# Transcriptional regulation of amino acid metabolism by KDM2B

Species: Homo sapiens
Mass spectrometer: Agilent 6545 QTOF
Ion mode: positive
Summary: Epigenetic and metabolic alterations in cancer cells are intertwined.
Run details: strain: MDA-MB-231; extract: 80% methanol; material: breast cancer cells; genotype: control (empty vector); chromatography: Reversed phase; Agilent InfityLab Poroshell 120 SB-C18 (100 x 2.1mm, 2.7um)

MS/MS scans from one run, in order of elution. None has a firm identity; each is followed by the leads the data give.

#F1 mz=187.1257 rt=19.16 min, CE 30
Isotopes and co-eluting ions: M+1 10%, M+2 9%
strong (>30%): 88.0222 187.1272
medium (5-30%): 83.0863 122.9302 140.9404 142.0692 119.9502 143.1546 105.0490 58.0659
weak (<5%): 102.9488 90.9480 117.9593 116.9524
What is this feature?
[M+H]+ of C9H18N2S; best candidate, uncertain: 3-cyclohexyl-1,1-dimethylthiourea, CN(C)C(=S)NC1CCCCC1. Confidence 0.59.
Possible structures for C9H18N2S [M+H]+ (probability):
3-cyclohexyl-1,1-dimethylthiourea, CN(C)C(=S)NC1CCCCC1 (0.59)
not listed (0.41)
Annotated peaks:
m/z 58.0659 C3H8N+ loss of C6H11NS
m/z 83.0863 C6H11+ loss of C3H8N2S
m/z 88.0222 C3H6NS+ loss of C6H13N
m/z 105.0490 C3H9N2S+ loss of C6H10
m/z 142.0692 C7H12NS+ loss of C2H7N
m/z 143.1546 C8H19N2+ loss of CS
m/z 187.1272 C9H19N2S+ precursor

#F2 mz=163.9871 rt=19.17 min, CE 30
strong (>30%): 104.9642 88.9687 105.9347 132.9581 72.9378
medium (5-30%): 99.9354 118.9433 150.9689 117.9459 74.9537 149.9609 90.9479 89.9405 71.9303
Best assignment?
Reads as inorganic or metal-containing ion. Confidence 0.80.

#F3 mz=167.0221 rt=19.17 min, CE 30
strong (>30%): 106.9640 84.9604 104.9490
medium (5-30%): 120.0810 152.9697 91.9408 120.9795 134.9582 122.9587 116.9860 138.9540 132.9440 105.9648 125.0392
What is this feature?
Reads as inorganic or metal-containing ion. Confidence 0.80.

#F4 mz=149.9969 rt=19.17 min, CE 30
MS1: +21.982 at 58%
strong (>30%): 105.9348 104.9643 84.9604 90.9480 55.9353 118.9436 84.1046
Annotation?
Reads as inorganic or metal-containing ion. Confidence 0.80.

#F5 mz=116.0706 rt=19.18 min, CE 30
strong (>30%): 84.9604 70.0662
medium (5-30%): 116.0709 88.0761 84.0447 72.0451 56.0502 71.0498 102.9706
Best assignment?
Likely formula C5H9NO2 ([M+H]+, ion C5H10NO2+). Confidence 0.87.
Annotated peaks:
m/z 56.0502 C3H6N+ loss of C2H4O2
m/z 70.0662 C4H8N+ loss of CH2O2
m/z 71.0498 C4H7O+ loss of CH3NO
m/z 72.0451 C3H6NO+ loss of C2H4O
m/z 84.0447 C4H6NO+ loss of CH4O
m/z 88.0761 C4H10NO+ loss of CO
m/z 116.0709 C5H10NO2+ precursor

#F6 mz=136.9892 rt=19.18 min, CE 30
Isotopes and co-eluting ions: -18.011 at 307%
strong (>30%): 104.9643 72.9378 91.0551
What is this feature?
Reads as inorganic or metal-containing ion. Confidence 0.80.

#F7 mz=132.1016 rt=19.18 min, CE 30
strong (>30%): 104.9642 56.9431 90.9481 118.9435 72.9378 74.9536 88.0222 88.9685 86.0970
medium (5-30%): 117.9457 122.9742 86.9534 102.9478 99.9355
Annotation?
The ion is C6H14NO2+. Some main peaks are unassigned, so the spectrum may be mixed.

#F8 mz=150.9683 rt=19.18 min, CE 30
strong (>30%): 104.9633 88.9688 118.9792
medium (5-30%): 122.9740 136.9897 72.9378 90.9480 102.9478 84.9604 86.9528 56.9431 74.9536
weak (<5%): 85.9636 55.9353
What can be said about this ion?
Reads as inorganic or metal-containing ion. Confidence 0.80.

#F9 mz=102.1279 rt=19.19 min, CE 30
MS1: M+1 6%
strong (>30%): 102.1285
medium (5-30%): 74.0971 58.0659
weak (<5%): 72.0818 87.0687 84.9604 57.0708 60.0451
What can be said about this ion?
[M+H]+ of C6H15N, probably Triethylamine, CCN(CC)CC. Likely class: Organonitrogen compounds. Confidence 0.76.
Possible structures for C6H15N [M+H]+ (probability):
Triethylamine, CCN(CC)CC (0.76)
not listed (0.24)
Annotated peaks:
m/z 57.0708 C4H9+ loss of C2H7N
m/z 58.0659 C3H8N+ loss of C3H8
m/z 72.0818 C4H10N+ loss of C2H6
m/z 74.0971 C4H12N+ loss of C2H4
m/z 102.1285 C6H16N+ precursor

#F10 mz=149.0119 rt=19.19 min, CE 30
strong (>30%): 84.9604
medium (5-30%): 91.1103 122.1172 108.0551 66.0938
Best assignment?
Reads as inorganic or metal-containing ion. This scan alone may not settle the call. Confidence 0.78.

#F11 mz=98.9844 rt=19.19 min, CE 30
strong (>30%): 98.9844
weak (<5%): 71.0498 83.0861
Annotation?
Ion formula probably C2H4KO2+. May be an in-source fragment.

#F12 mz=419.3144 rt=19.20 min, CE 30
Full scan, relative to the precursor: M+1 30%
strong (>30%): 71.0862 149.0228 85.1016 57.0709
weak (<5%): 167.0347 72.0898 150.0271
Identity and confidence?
Likely formula C26H42O4 ([M+H]+, ion C26H43O4+). The call may need more than this one scan. Confidence 0.71.
Annotated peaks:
m/z 57.0709 C4H9+
m/z 71.0862 C5H11+
m/z 85.1016 C6H13+
m/z 149.0228 C8H5O3+
m/z 167.0347 C8H7O4+

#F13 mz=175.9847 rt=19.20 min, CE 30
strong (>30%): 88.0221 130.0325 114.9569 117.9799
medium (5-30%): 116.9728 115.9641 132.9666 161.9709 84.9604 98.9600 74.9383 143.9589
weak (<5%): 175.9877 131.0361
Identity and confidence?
Reads as inorganic or metal-containing ion. This scan alone may not settle the call. Confidence 0.78.

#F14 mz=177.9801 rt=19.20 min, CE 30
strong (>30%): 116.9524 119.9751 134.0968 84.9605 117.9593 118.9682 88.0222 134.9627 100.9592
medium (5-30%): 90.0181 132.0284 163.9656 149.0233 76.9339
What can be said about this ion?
Reads as inorganic or metal-containing ion. Confidence 0.80.

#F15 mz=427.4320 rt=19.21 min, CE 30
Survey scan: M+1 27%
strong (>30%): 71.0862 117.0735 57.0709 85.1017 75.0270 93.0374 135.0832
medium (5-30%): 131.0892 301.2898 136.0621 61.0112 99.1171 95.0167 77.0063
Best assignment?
By mass alone: 136.0621 C5H6N5+, 99.1171 C7H15+, 85.1017 C6H13+, 71.0862 C5H11+.

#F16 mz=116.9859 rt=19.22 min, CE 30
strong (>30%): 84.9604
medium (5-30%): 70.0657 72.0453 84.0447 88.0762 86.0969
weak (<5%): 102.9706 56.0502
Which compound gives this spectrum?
Mass differences fit CH4O to 84.9604.

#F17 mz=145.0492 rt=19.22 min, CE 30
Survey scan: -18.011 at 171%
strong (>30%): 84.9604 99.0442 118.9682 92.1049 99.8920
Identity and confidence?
The ion is C6H9O4+. Some main peaks are unassigned, so the spectrum may be mixed.

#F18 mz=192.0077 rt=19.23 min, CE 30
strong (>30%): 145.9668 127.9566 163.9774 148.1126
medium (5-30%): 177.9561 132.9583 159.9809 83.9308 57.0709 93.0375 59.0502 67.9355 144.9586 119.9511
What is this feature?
Reads as inorganic or metal-containing ion. Confidence 0.80.

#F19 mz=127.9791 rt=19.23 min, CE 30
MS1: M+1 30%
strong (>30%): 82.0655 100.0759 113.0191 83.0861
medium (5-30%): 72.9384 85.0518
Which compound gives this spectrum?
Reads as iron adduct ion (FeC3H6NO+). This scan alone may not settle the call. Confidence 0.92.

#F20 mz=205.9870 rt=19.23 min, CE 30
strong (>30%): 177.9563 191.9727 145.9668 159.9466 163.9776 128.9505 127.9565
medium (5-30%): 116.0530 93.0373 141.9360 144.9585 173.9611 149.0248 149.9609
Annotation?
Reads as inorganic or metal-containing ion. Confidence 0.80.

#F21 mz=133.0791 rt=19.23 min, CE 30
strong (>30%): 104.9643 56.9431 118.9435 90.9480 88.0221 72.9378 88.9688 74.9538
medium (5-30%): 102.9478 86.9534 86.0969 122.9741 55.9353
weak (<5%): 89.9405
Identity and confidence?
Reads as inorganic or metal-containing ion. Confidence 0.80. The spectrum may be mixed.

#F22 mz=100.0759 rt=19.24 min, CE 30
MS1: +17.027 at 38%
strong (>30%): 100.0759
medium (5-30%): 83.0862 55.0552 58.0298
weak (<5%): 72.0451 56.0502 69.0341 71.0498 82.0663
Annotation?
Ion formula probably C5H10NO+. Confidence 0.85.
Annotated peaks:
m/z 55.0552 C4H7+ loss of CH3NO
m/z 56.0502 C3H6N+ loss of C2H4O
m/z 58.0298 C2H4NO+ loss of C3H6
m/z 69.0341 C4H5O+ loss of CH5N
m/z 71.0498 C4H7O+ loss of CH3N
m/z 72.0451 C3H6NO+ loss of C2H4
m/z 82.0663 C5H8N+ loss of H2O
m/z 100.0759 C5H10NO+ precursor

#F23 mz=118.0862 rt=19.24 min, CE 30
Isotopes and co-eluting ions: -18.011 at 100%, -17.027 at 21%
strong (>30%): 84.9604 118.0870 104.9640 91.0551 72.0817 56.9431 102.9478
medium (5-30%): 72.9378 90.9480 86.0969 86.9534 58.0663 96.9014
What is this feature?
The ion is C5H12NO2+. Some main peaks are unassigned, so the spectrum may be mixed.

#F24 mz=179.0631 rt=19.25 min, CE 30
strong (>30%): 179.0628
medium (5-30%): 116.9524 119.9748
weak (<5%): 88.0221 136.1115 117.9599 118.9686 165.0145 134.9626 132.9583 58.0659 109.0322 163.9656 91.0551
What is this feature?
By mass alone: 91.0551 C7H7+.

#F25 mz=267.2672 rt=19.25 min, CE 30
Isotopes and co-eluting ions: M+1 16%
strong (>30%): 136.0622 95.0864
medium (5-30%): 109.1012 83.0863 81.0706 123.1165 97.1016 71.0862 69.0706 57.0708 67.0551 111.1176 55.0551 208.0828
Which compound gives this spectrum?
Likely formula C18H34O ([M+H]+, ion C18H35O+). Likely class: Fatty Acyls. Confidence 0.72.
Annotated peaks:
m/z 55.0551 C4H7+
m/z 57.0708 C4H9+
m/z 67.0551 C5H7+
m/z 69.0706 C5H9+ loss of C13H26O
m/z 71.0862 C5H11+ loss of C13H24O
m/z 81.0706 C6H9+ loss of C12H26O
m/z 83.0863 C6H11+ loss of C12H24O
m/z 95.0864 C7H11+ loss of C11H24O
m/z 97.1016 C7H13+ loss of C11H22O
m/z 109.1012 C8H13+ loss of C10H22O
m/z 111.1176 C8H15+ loss of C10H20O
m/z 123.1165 C9H15+ loss of C9H20O

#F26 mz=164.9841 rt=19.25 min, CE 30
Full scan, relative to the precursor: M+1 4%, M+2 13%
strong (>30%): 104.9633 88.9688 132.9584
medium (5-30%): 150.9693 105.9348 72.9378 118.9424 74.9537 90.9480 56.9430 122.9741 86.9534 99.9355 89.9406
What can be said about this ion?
Reads as inorganic or metal-containing ion. Confidence 0.80.

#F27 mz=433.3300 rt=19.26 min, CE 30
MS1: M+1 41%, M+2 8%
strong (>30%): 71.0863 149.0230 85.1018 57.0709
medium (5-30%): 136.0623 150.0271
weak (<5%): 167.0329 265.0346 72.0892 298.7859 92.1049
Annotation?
Likely formula C27H44O4 ([M+H]+, ion C27H45O4+). Likely class: Benzene and substituted derivatives. Confidence 0.92.
Possible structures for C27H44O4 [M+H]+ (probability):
CC(C)CCCCCCCOC(=O)c1ccccc1C(=O)OCCCCCCC(C)C (0.14)
2-O-decyl 1-O-nonyl benzene-1,2-dicarboxylate, CCCCCCCCCCOC(=O)c1ccccc1C(=O)OCCCCCCCCC (0.09)
not listed (0.77)
Annotated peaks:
m/z 57.0709 C4H9+
m/z 71.0863 C5H11+
m/z 85.1018 C6H13+
m/z 149.0230 C8H5O3+

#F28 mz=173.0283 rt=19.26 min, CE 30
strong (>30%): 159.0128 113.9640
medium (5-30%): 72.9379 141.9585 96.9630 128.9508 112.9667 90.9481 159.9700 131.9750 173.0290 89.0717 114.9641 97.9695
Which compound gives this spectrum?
Reads as inorganic or metal-containing ion. Confidence 0.80.

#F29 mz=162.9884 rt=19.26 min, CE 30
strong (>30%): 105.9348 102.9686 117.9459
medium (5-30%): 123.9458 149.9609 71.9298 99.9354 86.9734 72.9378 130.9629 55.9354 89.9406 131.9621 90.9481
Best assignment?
Reads as inorganic or metal-containing ion. Confidence 0.80.
